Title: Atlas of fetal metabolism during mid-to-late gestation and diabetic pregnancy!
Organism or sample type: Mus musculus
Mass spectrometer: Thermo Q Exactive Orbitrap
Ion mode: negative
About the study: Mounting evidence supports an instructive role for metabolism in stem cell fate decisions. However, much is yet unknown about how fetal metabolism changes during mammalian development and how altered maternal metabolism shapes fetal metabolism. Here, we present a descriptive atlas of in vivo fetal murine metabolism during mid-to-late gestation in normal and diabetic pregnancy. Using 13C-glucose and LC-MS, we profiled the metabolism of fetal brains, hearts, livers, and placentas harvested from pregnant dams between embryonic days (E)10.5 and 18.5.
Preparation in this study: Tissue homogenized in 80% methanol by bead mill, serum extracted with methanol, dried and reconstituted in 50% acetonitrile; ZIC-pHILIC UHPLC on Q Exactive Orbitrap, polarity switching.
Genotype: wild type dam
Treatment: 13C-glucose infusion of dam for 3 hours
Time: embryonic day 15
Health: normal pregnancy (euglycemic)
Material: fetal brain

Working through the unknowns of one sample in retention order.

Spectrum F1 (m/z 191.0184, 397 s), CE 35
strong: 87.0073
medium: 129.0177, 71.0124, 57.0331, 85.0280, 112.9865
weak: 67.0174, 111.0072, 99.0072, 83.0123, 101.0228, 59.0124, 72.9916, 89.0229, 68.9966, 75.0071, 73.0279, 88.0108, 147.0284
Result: Composition C6H7O7-; not identified further. Much of the strong signal is not assigned to this ion.

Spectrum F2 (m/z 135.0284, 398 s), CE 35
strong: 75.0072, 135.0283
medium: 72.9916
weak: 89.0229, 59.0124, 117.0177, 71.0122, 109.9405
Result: Mass differences fit CH2O2 to 89.0229, C2H4O2 to 75.0072.

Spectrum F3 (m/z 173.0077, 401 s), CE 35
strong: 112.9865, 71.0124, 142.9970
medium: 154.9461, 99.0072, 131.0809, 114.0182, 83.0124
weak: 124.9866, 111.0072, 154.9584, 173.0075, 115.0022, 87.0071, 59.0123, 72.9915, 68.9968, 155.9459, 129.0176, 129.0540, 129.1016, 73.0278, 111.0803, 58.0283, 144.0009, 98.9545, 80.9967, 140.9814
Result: Composition C6H5O6-; not identified further. A better scan would help confirm this. Much of the strong signal is not assigned to this ion.

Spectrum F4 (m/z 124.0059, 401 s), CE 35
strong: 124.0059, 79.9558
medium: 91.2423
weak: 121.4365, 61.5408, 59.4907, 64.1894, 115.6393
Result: Likely inorganic or metal-containing ion. A better scan would help confirm this. (p = 0.78) The spectrum may be mixed.

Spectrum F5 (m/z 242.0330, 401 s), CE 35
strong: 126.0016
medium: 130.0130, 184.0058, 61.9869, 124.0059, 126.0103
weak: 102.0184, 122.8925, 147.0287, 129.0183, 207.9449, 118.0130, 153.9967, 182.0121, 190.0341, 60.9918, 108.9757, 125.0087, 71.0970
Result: Reads as iron adduct ion (FeC6H15N2O3Na-). (p = 0.64)

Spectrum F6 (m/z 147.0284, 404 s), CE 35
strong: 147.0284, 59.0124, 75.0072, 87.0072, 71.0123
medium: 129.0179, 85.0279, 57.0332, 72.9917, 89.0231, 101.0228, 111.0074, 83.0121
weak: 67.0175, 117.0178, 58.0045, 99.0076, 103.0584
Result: Mass differences fit H2O to 129.0179, 2 H2O to 111.0074, CH2O2 to 101.0228, C2H4O2 to 87.0072.

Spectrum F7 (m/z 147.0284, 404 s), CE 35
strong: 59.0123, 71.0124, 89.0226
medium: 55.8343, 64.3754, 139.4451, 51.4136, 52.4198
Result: Ion formula probably C5H7O5-. Much of the strong signal is not assigned to this ion.

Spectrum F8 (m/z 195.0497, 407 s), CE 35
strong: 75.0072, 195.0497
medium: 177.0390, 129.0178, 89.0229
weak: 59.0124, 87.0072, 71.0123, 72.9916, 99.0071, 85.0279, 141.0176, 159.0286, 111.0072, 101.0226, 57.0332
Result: Composition C6H11O7-; not identified further. A better scan would help confirm this. Much of the strong signal is not assigned to this ion.

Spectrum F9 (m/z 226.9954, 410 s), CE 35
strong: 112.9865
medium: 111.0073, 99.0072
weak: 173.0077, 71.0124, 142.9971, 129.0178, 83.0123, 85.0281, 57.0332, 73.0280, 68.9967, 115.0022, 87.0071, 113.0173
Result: Ion formula probably C6H8ClO7-. Another ion of the same compound would help confirm this.

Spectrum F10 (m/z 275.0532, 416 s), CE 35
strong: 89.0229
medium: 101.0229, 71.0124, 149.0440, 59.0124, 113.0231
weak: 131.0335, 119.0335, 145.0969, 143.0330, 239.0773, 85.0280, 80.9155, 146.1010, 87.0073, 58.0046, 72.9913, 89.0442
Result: Ion formula probably C8H16ClO8-. Much of the strong signal is not assigned to this ion.

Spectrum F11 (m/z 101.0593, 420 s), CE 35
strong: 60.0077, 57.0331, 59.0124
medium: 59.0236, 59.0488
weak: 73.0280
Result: Mass differences fit C3H6 to 59.0124. The spectrum may be mixed.

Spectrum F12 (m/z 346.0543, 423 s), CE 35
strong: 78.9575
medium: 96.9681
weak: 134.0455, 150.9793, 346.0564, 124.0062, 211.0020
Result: Ion formula probably C10H13N5O7P-. A better scan would help confirm this. Much of the strong signal is not assigned to this ion.

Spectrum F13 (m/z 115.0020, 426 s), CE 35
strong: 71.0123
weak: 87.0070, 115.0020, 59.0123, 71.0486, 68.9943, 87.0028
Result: Mass differences fit CO to 87.0070, CO2 to 71.0123.

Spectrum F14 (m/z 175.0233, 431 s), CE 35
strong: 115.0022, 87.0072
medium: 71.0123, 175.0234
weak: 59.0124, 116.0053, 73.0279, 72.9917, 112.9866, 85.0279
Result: Ion formula probably C6H7O6-. Another ion of the same compound would help confirm this. Much of the strong signal is not assigned to this ion.

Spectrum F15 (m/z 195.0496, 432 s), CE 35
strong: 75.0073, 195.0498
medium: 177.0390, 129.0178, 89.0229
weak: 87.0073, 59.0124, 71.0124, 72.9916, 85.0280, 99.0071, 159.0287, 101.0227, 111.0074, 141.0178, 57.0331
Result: Composition C6H11O7-; not identified further. A better scan would help confirm this.

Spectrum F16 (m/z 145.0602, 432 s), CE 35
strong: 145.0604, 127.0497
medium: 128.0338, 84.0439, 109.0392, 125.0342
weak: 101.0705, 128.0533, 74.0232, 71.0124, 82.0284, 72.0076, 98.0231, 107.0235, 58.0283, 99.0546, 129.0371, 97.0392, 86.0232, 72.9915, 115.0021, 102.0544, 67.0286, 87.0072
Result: Mass differences fit NH3 to 128.0338, H2O to 127.0497, 2 H2O to 109.0392, CO2 to 101.0705.

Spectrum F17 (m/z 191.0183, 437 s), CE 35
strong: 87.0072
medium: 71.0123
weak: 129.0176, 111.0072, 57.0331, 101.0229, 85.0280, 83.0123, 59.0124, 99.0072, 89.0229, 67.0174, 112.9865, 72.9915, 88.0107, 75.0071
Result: Composition C6H7O7-; not identified further. Much of the strong signal is not assigned to this ion.

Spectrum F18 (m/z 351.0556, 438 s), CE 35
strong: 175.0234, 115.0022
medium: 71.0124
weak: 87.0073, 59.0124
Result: Composition C12H15O12-; not identified further.

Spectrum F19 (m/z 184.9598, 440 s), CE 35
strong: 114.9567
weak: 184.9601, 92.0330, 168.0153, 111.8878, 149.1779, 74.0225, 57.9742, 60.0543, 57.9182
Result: Likely inorganic or metal-containing ion. (p = 0.65)
